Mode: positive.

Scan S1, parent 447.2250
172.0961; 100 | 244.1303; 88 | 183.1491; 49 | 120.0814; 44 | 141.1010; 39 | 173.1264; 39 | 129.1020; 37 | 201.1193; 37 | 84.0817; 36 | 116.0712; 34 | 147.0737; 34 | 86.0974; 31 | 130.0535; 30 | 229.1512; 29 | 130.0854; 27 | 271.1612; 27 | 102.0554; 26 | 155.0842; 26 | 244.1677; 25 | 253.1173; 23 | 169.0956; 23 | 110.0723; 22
Ion C19H35N4O6S+, likely [M+H]+ of C19H34N4O6S; structure open. A better scan would help confirm this. Confidence 0.88. Retention 2.5 min.
Fragment ions: 84.0817 C5H10N+; 86.0974 C5H12N+; 102.0554 C4H8NO2+; 110.0723 C5H8N3+; 116.0712 C5H10NO2+; 120.0814 C8H10N+; 129.1020 C6H13N2O+; 130.0854 C6H12NO2+; 141.1010 C7H13N2O+; 155.0842 C12H11+; 169.0956 C8H13N2O2+; 172.0961 C8H14NO3+; 183.1491 C10H19N2O+; 244.1303 C10H18N3O4+

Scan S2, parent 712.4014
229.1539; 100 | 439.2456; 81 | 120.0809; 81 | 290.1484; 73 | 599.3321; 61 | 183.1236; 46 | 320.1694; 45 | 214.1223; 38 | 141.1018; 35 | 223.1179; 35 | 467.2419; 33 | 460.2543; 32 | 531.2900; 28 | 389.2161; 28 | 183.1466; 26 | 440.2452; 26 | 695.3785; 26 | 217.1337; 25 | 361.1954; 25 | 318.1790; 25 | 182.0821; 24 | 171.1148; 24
Tentative formulas, best first: C35H58N3O12+ 0.32. Neutral losses: NH3 to 695.3785. Retention 3.7 min.

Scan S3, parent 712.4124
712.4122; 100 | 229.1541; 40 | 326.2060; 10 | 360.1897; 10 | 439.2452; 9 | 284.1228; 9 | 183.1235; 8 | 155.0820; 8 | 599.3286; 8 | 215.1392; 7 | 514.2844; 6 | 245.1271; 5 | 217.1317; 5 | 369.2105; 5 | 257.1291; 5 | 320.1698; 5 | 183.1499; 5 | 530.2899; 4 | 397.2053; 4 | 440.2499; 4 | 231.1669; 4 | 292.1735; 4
No confident match or formula. Retention 3.8 min.

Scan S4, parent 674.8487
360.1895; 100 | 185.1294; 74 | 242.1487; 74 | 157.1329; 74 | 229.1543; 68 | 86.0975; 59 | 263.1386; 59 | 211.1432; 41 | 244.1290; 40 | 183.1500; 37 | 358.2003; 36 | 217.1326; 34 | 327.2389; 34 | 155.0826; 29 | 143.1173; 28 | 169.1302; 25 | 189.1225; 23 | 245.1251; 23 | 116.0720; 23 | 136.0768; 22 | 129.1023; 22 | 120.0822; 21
Fragments with one fitting formula: 116.0720 C5H10NO2+, 86.0975 C5H12N+. Retention 3.8 min.

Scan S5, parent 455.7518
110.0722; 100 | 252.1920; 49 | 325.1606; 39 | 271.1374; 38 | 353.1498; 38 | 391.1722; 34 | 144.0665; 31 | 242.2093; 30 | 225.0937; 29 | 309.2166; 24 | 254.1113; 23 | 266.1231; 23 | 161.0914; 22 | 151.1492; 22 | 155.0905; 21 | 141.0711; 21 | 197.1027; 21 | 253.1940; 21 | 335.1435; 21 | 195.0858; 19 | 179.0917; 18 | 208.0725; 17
Fragments with one fitting formula: 151.1492 C11H19+. Retention 4.7 min.

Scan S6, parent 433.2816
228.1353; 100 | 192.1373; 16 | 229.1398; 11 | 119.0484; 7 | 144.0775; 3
Tentative formulas, best first: C23H37N4O4+ 0.09. Retention 4.8 min.

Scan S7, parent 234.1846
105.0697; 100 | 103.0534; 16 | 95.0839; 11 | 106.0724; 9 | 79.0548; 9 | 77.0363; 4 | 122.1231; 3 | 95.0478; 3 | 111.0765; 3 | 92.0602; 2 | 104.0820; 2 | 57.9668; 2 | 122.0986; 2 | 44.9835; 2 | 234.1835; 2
The ion is C15H24NO+. A better scan would help confirm this. Confidence 0.91. Retention 5.7 min.
Fragment ions: 79.0548 C6H7+; 95.0839 C7H11+; 103.0534 C8H7+; 105.0697 C8H9+; 234.1835 precursor

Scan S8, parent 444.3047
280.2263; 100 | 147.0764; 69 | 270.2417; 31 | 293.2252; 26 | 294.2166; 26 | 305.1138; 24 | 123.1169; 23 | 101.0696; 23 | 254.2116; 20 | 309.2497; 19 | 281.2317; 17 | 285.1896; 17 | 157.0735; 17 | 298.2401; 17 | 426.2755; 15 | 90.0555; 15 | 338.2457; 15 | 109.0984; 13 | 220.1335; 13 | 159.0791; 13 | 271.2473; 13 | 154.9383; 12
Ion C22H42N3O6+, likely [M+H]+ of C22H41N3O6; structure open. A better scan would help confirm this. Confidence 0.90. Retention 6.0 min.
Fragment ions: 90.0555 C3H8NO2+; 101.0696 C4H9N2O+; 123.1169 C9H15+; 147.0764 C5H11N2O3+; 220.1335 C13H18NO2+; 254.2116 C15H28NO2+; 270.2417 C16H32NO2+; 293.2252 C17H29N2O2+; 294.2166 C16H28N3O2+; 298.2401 C17H32NO3+; 338.2457 C18H32N3O3+

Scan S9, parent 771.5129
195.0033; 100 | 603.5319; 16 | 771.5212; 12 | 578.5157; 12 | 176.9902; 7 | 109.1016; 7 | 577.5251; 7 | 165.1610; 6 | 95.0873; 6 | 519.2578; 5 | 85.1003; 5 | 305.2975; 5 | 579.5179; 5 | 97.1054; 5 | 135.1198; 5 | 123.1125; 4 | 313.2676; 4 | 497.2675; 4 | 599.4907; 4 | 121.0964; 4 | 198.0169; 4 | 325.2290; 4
Ion C40H77NaO10P+, likely [M+Na]+ of C40H77O10P; structure open. Class: Glycerophospholipids. Confidence 0.87. Retention 8.3 min.
Fragment ions: 85.1003 C6H13+; 95.0873 C7H11+; 109.1016 C8H13+; 577.5251 C37H69O4+; 771.5212 precursor

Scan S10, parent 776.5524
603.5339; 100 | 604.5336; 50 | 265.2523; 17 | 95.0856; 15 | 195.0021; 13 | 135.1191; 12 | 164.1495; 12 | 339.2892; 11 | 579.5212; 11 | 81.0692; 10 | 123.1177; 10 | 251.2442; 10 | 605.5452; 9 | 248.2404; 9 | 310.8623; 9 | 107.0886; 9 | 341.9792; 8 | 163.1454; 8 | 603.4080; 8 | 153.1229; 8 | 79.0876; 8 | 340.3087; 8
Fragments with one fitting formula: 123.1177 C9H15+. Retention 9.0 min.

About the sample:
Source given for the study: environmental samples
Instrument: maXis
Preparation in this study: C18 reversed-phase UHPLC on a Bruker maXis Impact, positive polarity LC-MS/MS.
Setting: cave
Material: bacterial isolate
Dataset: Cave Bacteria Metabolic Profiling
Tags: Cave Bacteria
